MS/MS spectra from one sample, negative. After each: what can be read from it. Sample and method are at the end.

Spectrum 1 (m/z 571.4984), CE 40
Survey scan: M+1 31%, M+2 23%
78.9576(28) CClO2-,
145.8219(10),
152.9952(19),
219.7536(47),
267.2333(100) C17H31O2-,
435.2538(36),
503.2409(11)
Which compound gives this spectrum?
Tentative composition C34H68ClN2O2-. This ion alone may not settle the call. Estimated probability 0.68. Retention time: 599 s.

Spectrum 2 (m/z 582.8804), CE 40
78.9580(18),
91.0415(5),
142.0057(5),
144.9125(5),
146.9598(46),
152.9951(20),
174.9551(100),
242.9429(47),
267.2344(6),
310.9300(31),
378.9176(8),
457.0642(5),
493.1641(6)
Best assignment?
Reads as inorganic or metal-containing ion. Estimated probability 0.80. The spectrum may be mixed. Retention time: 599 s.

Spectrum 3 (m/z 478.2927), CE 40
78.9578(38) O3P-,
130.9691(17),
152.9946(29) C3H6O5P-,
198.9281(17),
253.2178(37) C16H29O2-,
267.2324(91) C17H31O2-,
281.2478(100) C18H33O2- (loss of C5H12NO5P)
Identity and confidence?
Likely formula C23H46NO7P ([M-H]-, ion C23H45NO7P-). Class: Glycerophospholipids. Estimated probability 0.98. The spectrum may be mixed. Retention time: 599 s.

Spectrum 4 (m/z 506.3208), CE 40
78.9577(27) O3P-,
152.9944(39) C3H6O5P-,
218.9595(24),
218.9856(6),
227.2022(9) C14H27O2-,
253.2171(6) C16H29O2-,
255.2324(53) C16H31O2-,
267.2328(100) C17H31O2-,
268.2390(6),
295.2644(34) C19H35O2-
What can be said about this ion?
Tentative composition C25H49NO7P-. Estimated probability 0.58. The spectrum may be mixed. Retention time: 599 s.

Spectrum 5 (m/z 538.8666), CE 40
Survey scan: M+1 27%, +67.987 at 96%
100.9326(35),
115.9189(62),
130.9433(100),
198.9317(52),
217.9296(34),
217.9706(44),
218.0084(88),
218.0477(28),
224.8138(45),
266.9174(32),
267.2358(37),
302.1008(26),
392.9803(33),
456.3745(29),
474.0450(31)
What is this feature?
Reads as inorganic or metal-containing ion. Estimated probability 0.65. Retention time: 599 s.

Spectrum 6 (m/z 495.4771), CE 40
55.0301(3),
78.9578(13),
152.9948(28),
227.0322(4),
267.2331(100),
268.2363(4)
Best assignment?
Candidate ion formulas, none certain: C32H63O3-, score 0.60. Top candidate: [M-H]- of C32H64O3. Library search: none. The spectrum may be mixed. Retention time: 600 s.

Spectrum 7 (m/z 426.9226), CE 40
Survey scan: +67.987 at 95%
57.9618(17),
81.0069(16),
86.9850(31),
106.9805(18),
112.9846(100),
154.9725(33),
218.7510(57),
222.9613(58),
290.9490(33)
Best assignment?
Reads as inorganic or metal-containing ion. Estimated probability 0.80. Retention time: 600 s.

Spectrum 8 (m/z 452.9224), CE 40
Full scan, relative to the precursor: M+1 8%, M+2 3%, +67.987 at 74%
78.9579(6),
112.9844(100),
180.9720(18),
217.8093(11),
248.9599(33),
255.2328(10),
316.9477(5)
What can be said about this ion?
Reads as inorganic or metal-containing ion. Estimated probability 0.80. Retention time: 600 s.

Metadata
Sample origin: Edwardsiella tarda
Instrument: Agilent 6470A
This injection: time: 5 h; material: Bacterial cells; treatment: exogenous L-arginine; medium: M9 minimal medium; strain: ATCC 15947; chromatography: Normal phase; Agilent ZORBAX Eclipse Plus C18 (100 x 2.1 mm, 3.5 µm)
Project: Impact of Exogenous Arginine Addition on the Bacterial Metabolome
